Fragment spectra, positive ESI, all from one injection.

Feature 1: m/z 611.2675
126.022  100 C2H8NO3S+; 335.237  84; 208.064  38 C7H14NO4S+; 478.263  36; 317.227  25; 460.252  24; 227.143  22 C16H19O+; 336.241  21; 235.148  19; 253.159  17
Result: Likely formula C26H43NO10S2 ([M+NH4]+, ion C26H47N2O10S2+). Class: Steroids and steroid derivatives. Eluted at 181 s.

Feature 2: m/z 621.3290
373.176  100 C20H25N2O5+; 374.180  20; 299.139  15 C17H19N2O3+; 464.219  13 C26H30N3O5+ (C8H15NO2 lost); 465.225  12; 466.233  12 C26H32N3O5+ (C8H13NO2 lost); 348.207  9 C22H26N3O+; 346.192  8 C22H24N3O+; 86.097  7 C5H12N+; 120.081  7 C8H10N+
Result: Ion formula probably C34H45N4O7+. Eluted at 192 s.

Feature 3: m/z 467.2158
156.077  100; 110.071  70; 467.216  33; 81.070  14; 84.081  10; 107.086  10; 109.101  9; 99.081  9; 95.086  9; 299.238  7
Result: Composition C24H32N2NaO6+; not identified further. This ion alone may not settle the call. Eluted at 178 s.

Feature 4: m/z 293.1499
135.117  100 C10H15+ (C5H6N2O4 lost); 136.076  40 C8H10NO+ (C7H11NO3 lost); 79.055  40 C6H7+; 93.070  37 C7H9+; 293.150  30 C15H21N2O4+ (precursor); 81.070  23 C6H9+; 139.076  22 C8H11O2+ (C7H10N2O2 lost); 125.060  22 C7H9O2+ (C8H12N2O2 lost); 177.128  21 C12H17O+ (C3H4N2O3 lost); 107.086  20 C8H11+ (C7H10N2O4 lost)
Result: Ion formula probably C15H21N2O4+. This ion alone may not settle the call. Eluted at 188 s.

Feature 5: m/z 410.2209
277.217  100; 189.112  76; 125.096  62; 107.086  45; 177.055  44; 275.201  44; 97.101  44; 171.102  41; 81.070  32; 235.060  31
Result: Small ions: 171.102 C9H15O3+, 125.096 C8H13O+, 107.086 C8H11+, 97.101 C7H13+, 81.070 C6H9+. No formula scored well. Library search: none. Eluted at 188 s.

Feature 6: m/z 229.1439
147.117  100 C11H15+ (CH6O4 lost); 229.144  95 C12H21O4+ (precursor); 81.070  39 C6H9+ (C6H12O4 lost); 165.128  36 C11H17O+ (CH2O2 + H2O lost); 109.101  33 C8H13+ (C4H8O4 lost); 109.065  32 C7H9O+ (C5H12O3 lost); 111.080  30 C7H11O+ (C5H10O3 lost); 95.086  28 C7H11+ (C5H10O4 lost); 211.133  27 C12H19O3+ (H2O lost); 133.101  27 C10H13+ (C2H8O4 lost)
Result: Tentatively the lipid FA 12:2;O2 (C12H20O4, [M+H]+). Eluted at 179 s.

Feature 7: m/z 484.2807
206.118  100 C12H16NO2+; 318.218  70 C18H28N3O2+ (C9H10O3 lost); 336.229  25 C18H30N3O3+ (C9H8O2 lost); 180.102  22 C10H14NO2+; 277.191  20 C16H25N2O2+; 319.222  15; 107.049  13 C7H7O+; 207.121  12; 171.150  9 C9H19N2O+; 86.097  9 C5H12N+
Result: [M+H]+ of C27H37N3O5; best candidate, uncertain: CC(=O)NCCCCN(CCCNC(=O)CCc1ccc(O)cc1)C(=O)CCc1ccc(O)cc1. A better scan would help confirm this. Eluted at 176 s.
Structure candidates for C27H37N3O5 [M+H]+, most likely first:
  CC(=O)NCCCCN(CCCNC(=O)CCc1ccc(O)cc1)C(=O)CCc1ccc(O)cc1 60%
  something else 40%

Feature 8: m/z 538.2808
130.050  100 C5H8NO3+; 129.066  98; 148.004  93; 147.077  59; 180.102  41 C10H14NO2+; 84.045  38 C4H6NO+; 86.097  34 C5H12N+; 218.103  26 C9H16NO5+; 95.086  23 C7H11+; 83.061  21
Result: Likely formula C26H45NO7S ([M+Na]+, ion C26H45NNaO7S+). This ion alone may not settle the call. Eluted at 193 s.

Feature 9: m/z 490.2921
250.144  100 C14H20NO3+; 267.171  69 C14H23N2O3+; 72.081  51 C4H10N+; 137.060  39 C8H9O2+; 445.234  31 C24H33N2O6+ (C2H7N lost); 70.066  16 C4H8N+; 179.071  12 C10H11O3+; 251.148  12; 268.174  11; 446.238  10
Result: Ion formula probably C26H40N3O6+. Eluted at 178 s.

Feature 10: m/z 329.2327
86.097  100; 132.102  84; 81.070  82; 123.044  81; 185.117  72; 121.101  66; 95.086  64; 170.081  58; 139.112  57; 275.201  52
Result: Neutral losses: 3 H2O to 275.201. Small ions: 139.112 C9H15O+, 123.044 C7H7O2+, 95.086 C7H11+, 86.097 C5H12N+, 81.070 C6H9+. No formula scored well. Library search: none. Eluted at 179 s.

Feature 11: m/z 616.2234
126.022  100 C2H8NO3S+; 148.004  100; 337.253  71 C24H33O+; 128.018  52; 464.272  45; 338.256  44; 319.243  41 C24H31+; 209.133  38; 462.268  37; 227.143  31 C16H19O+
Result: Likely formula C26H43NO10S2 ([M+Na]+, ion C26H43NNaO10S2+). Class: Steroids and steroid derivatives. A better scan would help confirm this. Eluted at 184 s.

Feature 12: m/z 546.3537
110.071  100; 156.077  98; 178.086  76 C10H12NO2+; 86.097  40 C5H12N+; 126.022  32; 116.071  31 C5H10NO2+; 291.171  25 C12H29NaO4P+; 178.123  19 C11H16NO+; 122.027  17; 85.029  15 C4H5O2+
Result: Ion formula probably C26H54NNaO7P+. This spectrum alone may not be enough to confirm it. Eluted at 182 s.

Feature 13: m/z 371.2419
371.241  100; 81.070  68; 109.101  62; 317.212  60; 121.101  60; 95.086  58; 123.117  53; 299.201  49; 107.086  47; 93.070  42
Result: Small ions: 123.117 C9H15+, 109.101 C8H13+, 107.086 C8H11+, 95.086 C7H11+, 93.070 C7H9+, 81.070 C6H9+. No formula scored well. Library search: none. Eluted at 182 s.

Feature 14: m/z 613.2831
126.022  100 C2H8NO3S+; 462.268  39; 337.253  33; 319.243  18; 208.064  16 C7H14NO4S+; 209.133  13; 227.144  12 C16H19O+; 463.271  11; 159.117  10 C12H15+; 480.279  10
Result: [M+NH4]+ of C26H45NO10S2; a weak lead is 3-Sulfocholyltaurine, CC(CCC(=O)NCCS(=O)(=O)O)C1CCC2C3C(O)CC4CC(OS(=O)(=O)O)CCC4(C)C3CC(O)C12C or something close to it. Class: Steroids and steroid derivatives. Eluted at 174 s.
Structure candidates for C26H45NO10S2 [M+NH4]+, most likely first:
  3-Sulfocholyltaurine, CC(CCC(=O)NCCS(=O)(=O)O)C1CCC2C3C(O)CC4CC(OS(=O)(=O)O)CCC4(C)C3CC(O)C12C 26%
  CC(CCC(=O)NCCS(=O)(=O)O)C1CCC2C3C(OS(=O)(=O)O)CC4CC(O)CCC4(C)C3CC(O)C12C 16%
  something else 58%

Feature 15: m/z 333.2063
149.060  100 C9H9O2+ (C11H20O2 lost); 255.113  21; 150.063  19; 209.105  15; 210.113  12; 95.086  12 C7H11+; 81.070  12 C6H9+; 297.185  11 C20H25O2+ (2 H2O lost); 215.180  11 C16H23+ (C4H6O4 lost); 133.101  11 C10H13+
Result: Likely formula C20H28O4 ([M+H]+, ion C20H29O4+). Eluted at 182 s.

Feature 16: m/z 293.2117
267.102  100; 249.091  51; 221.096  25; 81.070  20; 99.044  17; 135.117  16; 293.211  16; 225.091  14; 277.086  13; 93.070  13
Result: Composition C18H29O3+; not identified further. Some main peaks are unassigned, so the spectrum may be mixed. Eluted at 181 s.

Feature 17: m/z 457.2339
206.118  100 C12H16NO2+; 144.102  86 C7H14NO2+; 126.092  77 C7H12NO+; 309.181  50 C16H25N2O4+ (C9H8O2 lost); 291.171  42 C16H23N2O3+ (C9H10O3 lost); 107.049  32 C7H7O+; 143.118  30 C7H15N2O+; 125.108  29 C7H13N2+; 292.155  18 C16H22NO4+ (C9H11NO2 lost); 207.121  13
Result: Ion formula probably C25H33N2O6+. Eluted at 177 s.
Structure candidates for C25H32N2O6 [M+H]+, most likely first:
  O=C(O)CCCN(CCCNC(=O)CCc1ccc(O)cc1)C(=O)CCc1ccc(O)cc1 (in silico) 12%
  something else 88%

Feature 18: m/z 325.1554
160.076  100 C10H10NO+ (C9H11NO2 lost); 177.102  76 C10H13N2O+ (C9H8O2 lost); 159.092  72 C10H11N2+ (C9H10O3 lost); 182.118  52 C10H16NO2+ (C9H5NO lost); 107.049  26 C7H7O+; 325.155  19 C19H21N2O3+ (precursor); 116.071  12 C5H10NO2+; 161.079  10; 178.106  8; 86.097  6 C5H12N+
Result: [M+H]+ of C19H20N2O3; best candidate, uncertain: O=C(CCc1ccc(O)cc1)NCCc1c[nH]c2ccc(O)cc12. Class: Indoles and derivatives. Eluted at 180 s.
Structure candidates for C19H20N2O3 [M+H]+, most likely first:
  O=C(CCc1ccc(O)cc1)NCCc1c[nH]c2ccc(O)cc12 56%
  something else 44%

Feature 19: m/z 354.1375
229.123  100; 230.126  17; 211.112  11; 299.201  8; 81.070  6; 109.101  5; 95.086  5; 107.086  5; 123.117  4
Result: Small ions: 109.101 C8H13+, 81.070 C6H9+. Formula candidates: C17H24NO5S+ 0.35; C19H21N3O2P+ 0.13. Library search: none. Eluted at 188 s.

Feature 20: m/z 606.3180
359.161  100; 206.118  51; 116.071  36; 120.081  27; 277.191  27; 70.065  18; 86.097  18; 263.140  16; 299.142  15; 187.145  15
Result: Small ions: 120.081 C8H10N+, 116.071 C5H10NO2+, 86.097 C5H12N+, 70.065 C4H8N+. Formula candidates: C34H44N3O7+ 0.32. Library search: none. Eluted at 191 s.

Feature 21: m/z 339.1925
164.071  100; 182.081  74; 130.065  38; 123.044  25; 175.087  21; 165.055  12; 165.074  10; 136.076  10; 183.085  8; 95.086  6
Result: Small ions: 136.076 C8H10NO+, 130.065 C9H8N+, 123.044 C7H7O2+, 95.086 C7H11+. Formula candidates: C17H27N2O5+ 0.15. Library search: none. Eluted at 179 s.

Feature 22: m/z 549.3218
120.081  100 C8H10N+; 126.022  88 C2H8NO3S+; 116.071  49 C5H10NO2+; 335.237  40; 208.064  36 C7H14NO4S+; 86.097  19 C5H12N+; 263.139  17 C14H19N2O3+; 353.248  15; 211.148  14 C16H19+; 478.263  12 C26H40NO5S+ (H9NO3 lost)
Result: Ion formula probably C26H49N2O8S+. This ion alone may not settle the call. Eluted at 178 s.

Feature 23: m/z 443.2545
250.144  100 C14H20NO3+ (C11H15NO2 lost); 267.171  69 C14H23N2O3+ (C11H12O2 lost); 72.081  57 C4H10N+; 137.060  47 C8H9O2+; 206.118  29 C12H16NO2+; 130.123  19 C7H16NO+; 179.070  15 C10H11O3+; 295.202  9 C16H27N2O3+ (C9H8O2 lost); 277.191  8 C16H25N2O2+ (C9H10O3 lost); 107.049  6 C7H7O+
Result: Likely formula C25H34N2O5 ([M+H]+, ion C25H35N2O5+). Eluted at 175 s.

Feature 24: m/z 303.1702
180.102  100 C10H14NO2+ (C7H9NO lost); 124.076  23 C7H10NO+ (C10H13NO2 lost); 181.105  11
Result: Ion formula probably C17H23N2O3+. Eluted at 184 s.

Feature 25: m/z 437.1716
72.081  100 C4H10N+; 118.086  78 C5H12NO2+; 378.098  63 C21H16NO6+ (C3H9N lost); 420.145  56 C24H22NO6+ (NH3 lost); 231.171  48; 100.076  34 C5H10NO+; 437.172  33 C24H25N2O6+ (precursor); 379.101  15; 421.148  15; 86.097  13 C5H12N+
Result: Ion formula probably C24H25N2O6+. A better scan would help confirm this. Eluted at 178 s.

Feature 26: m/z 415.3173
72.081  100 C4H10N+; 319.225  79; 257.186  70 C13H25N2O3+ (C9H18O2 lost); 81.070  63 C6H9+; 70.066  48 C4H8N+; 95.086  46 C7H11+; 126.022  44; 109.101  40 C8H13+; 397.307  40 C22H41N2O4+ (H2O lost); 240.160  37 C13H22NO3+ (C9H21NO2 lost)
Result: Likely formula C22H42N2O5 ([M+H]+, ion C22H43N2O5+). A better scan would help confirm this. Eluted at 192 s.

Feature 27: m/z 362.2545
291.196  100 C18H27O3+ (H9NO3 lost); 137.096  87 C9H13O+; 309.206  67 C18H29O4+ (2 H2O + NH3 lost); 81.070  58 C6H9+; 273.185  50 C18H25O2+ (H11NO4 lost); 173.117  48 C9H17O3+ (C9H19NO3 lost); 155.107  42 C9H15O2+; 107.086  40 C8H11+; 147.117  39 C11H15+; 109.101  34 C8H13+
Result: [M+NH4]+ of C18H32O6; a weak lead is delta14-9-PhytoF, CCC(O)C=CC(O)C1CC(O)C(CCCCCCCC(=O)O)O1 or something close to it. Eluted at 178 s.
Structure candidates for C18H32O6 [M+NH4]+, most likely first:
  delta14-10-PhytoF, CCC(O)C=CC1OC(C(O)CCCCCCCC(=O)O)CC1O 13%
  delta14-9-PhytoF, CCC(O)C=CC(O)C1CC(O)C(CCCCCCCC(=O)O)O1 9%
  delta10-13-PhytoF, CCC1OC(C(O)C=CC(O)CCCCCCCC(=O)O)CC1O 4%
  FA 18:2+4O, CCC(O)C1CC(O)C(C=CC(O)CCCCCCCC(=O)O)O1 4%
  something else 70%

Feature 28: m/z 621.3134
218.103  100 C9H16NO5+; 116.071  76 C5H10NO2+; 331.187  69 C15H27N2O6+; 263.140  65 C14H19N2O3+; 120.081  45 C8H10N+; 359.182  34 C16H27N2O7+; 74.060  31 C3H8NO+; 245.114  27 C10H17N2O5+; 86.097  18 C5H12N+; 70.066  13 C4H8N+
Result: Likely formula C30H44N4O10 ([M+H]+, ion C30H45N4O10+). Eluted at 177 s.

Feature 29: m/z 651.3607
264.123  100 C14H18NO4+; 116.071  88 C5H10NO2+; 311.176  86 C19H23N2O2+; 341.187  81 C20H25N2O3+; 86.097  72 C5H12N+; 359.197  60 C20H27N2O4+; 229.155  54 C11H21N2O3+; 339.171  36 C20H23N2O3+; 369.182  36 C21H25N2O4+; 233.165  30 C14H21N2O+
Result: Ion formula probably C32H51N4O10+. Eluted at 177 s.

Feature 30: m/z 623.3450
466.234  100 C26H32N3O5+ (C8H15NO2 lost); 467.240  47; 180.102  40 C10H14NO2+; 343.166  37 C19H23N2O4+; 344.173  30 C19H24N2O4+•; 299.139  25 C17H19N2O3+; 468.248  21; 301.155  19 C17H21N2O3+; 303.171  11 C17H23N2O3+; 86.097  10 C5H12N+
Result: Ion formula probably C34H47N4O7+. Eluted at 190 s.

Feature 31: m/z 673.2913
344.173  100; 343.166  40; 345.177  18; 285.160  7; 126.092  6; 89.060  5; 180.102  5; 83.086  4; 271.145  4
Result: Small ions: 126.092 C7H12NO+, 89.060 C4H9O2+. No formula scored well. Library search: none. Eluted at 176 s.

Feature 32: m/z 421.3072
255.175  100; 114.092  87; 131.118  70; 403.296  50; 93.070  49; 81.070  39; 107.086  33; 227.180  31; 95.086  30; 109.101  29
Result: Neutral losses: H2O to 403.296. Formula candidates: C24H41N2O4+ 0.70. Top candidate: [M+H]+ of C24H40N2O4. Under C24H41N2O4+: peaks explained: 403.296 C24H39N2O3+, 227.180 C17H23+, 131.118 C6H15N2O+, 114.092 C6H12NO+, 109.101 C8H13+, 107.086 C8H11+, 95.086 C7H11+, 93.070 C7H9+, 81.070 C6H9+. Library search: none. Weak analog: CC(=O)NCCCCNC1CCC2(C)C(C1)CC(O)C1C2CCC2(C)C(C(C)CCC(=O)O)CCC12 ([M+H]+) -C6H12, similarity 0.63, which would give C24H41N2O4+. Eluted at 191 s.

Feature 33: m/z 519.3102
126.022  100 C2H8NO3S+; 74.097  41 C4H12N+; 177.055  30 C10H9O3+; 180.102  23 C10H14NO2+; 466.263  19 C25H40NO5S+ (2 H2O + NH3 lost); 323.238  18; 70.066  13 C4H8N+; 86.097  12 C5H12N+; 281.227  12 C21H29+; 95.086  11 C7H11+
Result: Likely formula C25H43NO7S ([M+NH4]+, ion C25H47N2O7S+). Eluted at 176 s.
Structure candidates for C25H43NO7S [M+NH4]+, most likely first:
  CC(CC(=O)NCCS(=O)(=O)O)C1CCC2C3C(O)C(O)C4CC(O)CCC4(C)C3CCC12C (in silico) 12%
  CC(CC(=O)NCCS(=O)(=O)O)C1CCC2C3C(O)CC4CC(O)CCC4(C)C3CC(O)C12C 5%
  something else 83%

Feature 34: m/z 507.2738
126.022  100 C2H8NO3S+; 85.029  95 C4H5O2+; 221.154  43 C14H21O2+; 382.259  42 C21H36NO5+ (C2H7NO3S lost); 60.081  41 C3H10N+; 144.102  31 C7H14NO2+; 119.086  31 C9H11+; 507.274  31 C23H43N2O8S+ (precursor); 175.148  29 C13H19+; 185.133  25 C14H17+
Result: Likely formula C23H42N2O8S ([M+H]+, ion C23H43N2O8S+). Eluted at 189 s.
Structure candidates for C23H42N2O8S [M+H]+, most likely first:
  C[N+](C)(C)CC(CC(=O)[O-])OC(=O)CCCCCCCC=CCCCC(=O)NCCS(=O)(=O)O (in silico) 11%
  something else 89%

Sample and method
Species: Mus musculus
MS platform: Q Exactive
Run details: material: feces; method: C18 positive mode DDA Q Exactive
Title: Maternal Infant Mouse Antibiotics
